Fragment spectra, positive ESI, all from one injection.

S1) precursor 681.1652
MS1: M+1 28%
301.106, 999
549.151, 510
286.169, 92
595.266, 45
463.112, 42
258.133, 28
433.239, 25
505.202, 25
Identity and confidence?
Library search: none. Tentative formulas, best first: C22H39N2O18P2+ (83% of fragment height). Observed at 49.5 min. Energy setting: 35.

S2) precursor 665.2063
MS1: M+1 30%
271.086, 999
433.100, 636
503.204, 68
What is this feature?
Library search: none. Tentative formulas, best first: C25H38N4O15P+ (96% of fragment height). Observed at 49.5 min. Energy setting: 35.

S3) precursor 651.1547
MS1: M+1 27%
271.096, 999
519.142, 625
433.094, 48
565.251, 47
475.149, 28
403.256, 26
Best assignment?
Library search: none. Tentative formulas, best first: C21H37N2O17P2+ (92% of fragment height). Observed at 49.5 min. Energy setting: 35.

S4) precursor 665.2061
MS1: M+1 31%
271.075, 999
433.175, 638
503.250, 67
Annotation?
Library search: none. Tentative formulas, best first: C42H31F2N2O2S+ (95% of fragment height). Observed at 49.5 min. Energy setting: 35.

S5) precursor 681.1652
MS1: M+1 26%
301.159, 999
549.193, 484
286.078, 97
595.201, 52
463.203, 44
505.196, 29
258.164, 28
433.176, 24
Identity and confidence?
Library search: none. Tentative formulas, best first: C41H27F2N2O4S+ (90% of fragment height). Observed at 49.6 min. Energy setting: 35.

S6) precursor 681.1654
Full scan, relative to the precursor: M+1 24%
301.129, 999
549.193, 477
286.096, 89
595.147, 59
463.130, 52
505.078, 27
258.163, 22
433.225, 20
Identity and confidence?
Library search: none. Tentative formulas, best first: C22H39N2O18P2+ (93% of fragment height); C24H34N4O17P+ (93% of fragment height). Observed at 49.6 min. Energy setting: 35.

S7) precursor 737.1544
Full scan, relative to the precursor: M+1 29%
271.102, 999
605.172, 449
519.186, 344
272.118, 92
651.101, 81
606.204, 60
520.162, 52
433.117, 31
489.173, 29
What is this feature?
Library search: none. Tentative formulas, best first: C24H39N2O20P2+ (92% of fragment height). Observed at 49.6 min. Energy setting: 35.

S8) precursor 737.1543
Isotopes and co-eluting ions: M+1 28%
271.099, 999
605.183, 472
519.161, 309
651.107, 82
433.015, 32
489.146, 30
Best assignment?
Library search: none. Tentative formulas, best first: C24H39N2O20P2+ (93% of fragment height). Observed at 49.6 min. Energy setting: 35.

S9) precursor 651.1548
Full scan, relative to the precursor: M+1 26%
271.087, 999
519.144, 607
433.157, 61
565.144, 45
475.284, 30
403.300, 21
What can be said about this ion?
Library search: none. Tentative formulas, best first: C23H32N4O16P+ (84% of fragment height). Observed at 49.7 min. Energy setting: 35.

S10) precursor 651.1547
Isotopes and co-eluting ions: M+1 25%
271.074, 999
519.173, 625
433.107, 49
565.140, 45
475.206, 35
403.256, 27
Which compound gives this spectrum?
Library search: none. Tentative formulas, best first: C21H37N2O17P2+ (96% of fragment height). Observed at 49.7 min. Energy setting: 35.

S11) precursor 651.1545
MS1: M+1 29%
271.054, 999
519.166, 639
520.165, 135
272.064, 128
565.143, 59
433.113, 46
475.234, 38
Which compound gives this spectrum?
Ion formula probably C29H31O17+. This spectrum alone may not be enough to confirm it. Observed at 49.7 min. Energy setting: 35.
Assigned peaks: 433.113: C21H21O10+

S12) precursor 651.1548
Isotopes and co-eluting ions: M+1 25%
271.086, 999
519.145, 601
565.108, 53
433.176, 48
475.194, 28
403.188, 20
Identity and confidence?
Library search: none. Tentative formulas, best first: C21H37N2O17P2+ (96% of fragment height). Observed at 49.7 min. Energy setting: 35.

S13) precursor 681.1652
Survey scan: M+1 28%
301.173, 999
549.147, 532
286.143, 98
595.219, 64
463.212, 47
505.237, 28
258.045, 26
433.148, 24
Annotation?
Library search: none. Tentative formulas, best first: C22H39N2O18P2+ (89% of fragment height). Observed at 49.7 min. Energy setting: 35.

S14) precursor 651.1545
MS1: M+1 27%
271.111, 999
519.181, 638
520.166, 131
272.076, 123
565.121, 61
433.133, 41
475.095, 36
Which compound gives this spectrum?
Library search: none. Tentative formulas, best first: C23H32N4O16P+ (94% of fragment height). Observed at 49.8 min. Energy setting: 35.

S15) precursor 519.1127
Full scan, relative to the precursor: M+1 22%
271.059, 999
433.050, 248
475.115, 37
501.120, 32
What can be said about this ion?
Ion formula probably C24H23O13+. Observed at 49.8 min. Energy setting: 35.
Assigned peaks: 271.059: C15H11O5+
Chance of each structure: Pelargonidin 3-O-(6-O-malonyl-glucoside), O=C(O)CC(=O)OCC1OC(Oc2cc3c(O)cc(O)cc3[o+]c2-c2ccc(O)cc2)C(O)C(O)C1O as [M]+ 0.09; Malonylgenistin, O=C(O)CC(=O)OCC1OC(Oc2cc(O)c3c(=O)c(-c4ccc(O)cc4)coc3c2)C(O)C(O)C1O as [M+H]+ 0.03; something else 0.88

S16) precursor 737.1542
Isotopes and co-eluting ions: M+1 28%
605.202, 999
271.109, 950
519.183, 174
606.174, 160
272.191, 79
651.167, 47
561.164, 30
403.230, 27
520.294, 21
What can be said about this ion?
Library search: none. Tentative formulas, best first: C24H39N2O20P2+ (91% of fragment height). Observed at 49.8 min. Energy setting: 35.

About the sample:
Listed for the study as a whole: Petroselinum crispum, blank sample
Mass spectrometer: LTQ-FT (Thermo Fisher Scientific)
Sample: treatment: cultivation shelf grown, 15N labeled; organism: Petroselinum crispum; cultivar: Paramount
Study: LC-MS analysis of parsley
